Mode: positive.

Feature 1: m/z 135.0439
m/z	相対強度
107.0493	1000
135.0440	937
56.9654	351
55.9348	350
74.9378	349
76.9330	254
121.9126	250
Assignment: Neutral losses: CO to 107.0493. Ion formula C8H7O2+; adduct and structure open. May be an in-source fragment. Retention time: 586 s.

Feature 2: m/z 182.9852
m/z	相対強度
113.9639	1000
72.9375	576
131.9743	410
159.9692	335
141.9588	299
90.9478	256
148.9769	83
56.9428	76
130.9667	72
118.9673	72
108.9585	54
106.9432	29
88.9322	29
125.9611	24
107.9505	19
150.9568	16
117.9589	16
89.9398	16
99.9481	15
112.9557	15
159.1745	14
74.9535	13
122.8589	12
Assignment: Reads as inorganic or metal-containing ion. Retention time: 580 s.

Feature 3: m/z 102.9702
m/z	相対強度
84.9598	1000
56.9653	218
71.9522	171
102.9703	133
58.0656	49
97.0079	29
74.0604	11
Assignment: Reads as inorganic or metal-containing ion. Retention time: 572 s.

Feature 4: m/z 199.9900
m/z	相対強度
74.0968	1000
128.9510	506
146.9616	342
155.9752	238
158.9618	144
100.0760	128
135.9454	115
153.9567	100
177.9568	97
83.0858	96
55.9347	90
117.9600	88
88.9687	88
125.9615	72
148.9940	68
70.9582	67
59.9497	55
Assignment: Reads as inorganic or metal-containing ion. Retention time: 584 s.

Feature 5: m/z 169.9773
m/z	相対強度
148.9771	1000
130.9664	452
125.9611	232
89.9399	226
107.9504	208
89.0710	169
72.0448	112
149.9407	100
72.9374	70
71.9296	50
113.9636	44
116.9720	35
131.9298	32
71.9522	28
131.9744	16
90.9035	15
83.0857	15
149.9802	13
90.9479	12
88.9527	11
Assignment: Reads as inorganic or metal-containing ion. Retention time: 573 s.

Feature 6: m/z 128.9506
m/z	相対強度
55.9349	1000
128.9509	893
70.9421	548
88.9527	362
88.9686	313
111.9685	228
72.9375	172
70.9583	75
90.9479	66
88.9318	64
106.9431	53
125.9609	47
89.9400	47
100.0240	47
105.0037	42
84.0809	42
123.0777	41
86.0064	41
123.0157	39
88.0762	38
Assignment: Reads as inorganic or metal-containing ion. Retention time: 567 s.

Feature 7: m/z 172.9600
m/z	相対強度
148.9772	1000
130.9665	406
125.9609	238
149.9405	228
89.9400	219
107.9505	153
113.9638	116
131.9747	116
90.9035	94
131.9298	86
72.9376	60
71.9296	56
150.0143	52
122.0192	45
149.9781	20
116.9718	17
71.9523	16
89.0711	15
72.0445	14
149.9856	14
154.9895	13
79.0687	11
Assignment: Reads as inorganic or metal-containing ion. Retention time: 583 s.

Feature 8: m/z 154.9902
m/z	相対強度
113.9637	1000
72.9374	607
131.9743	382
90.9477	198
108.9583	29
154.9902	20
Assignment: Reads as inorganic or metal-containing ion. Retention time: 572 s.

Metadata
MS platform: Q Exactive
Run details: run type: blank
Project: ONR Primary - Rat - fecal
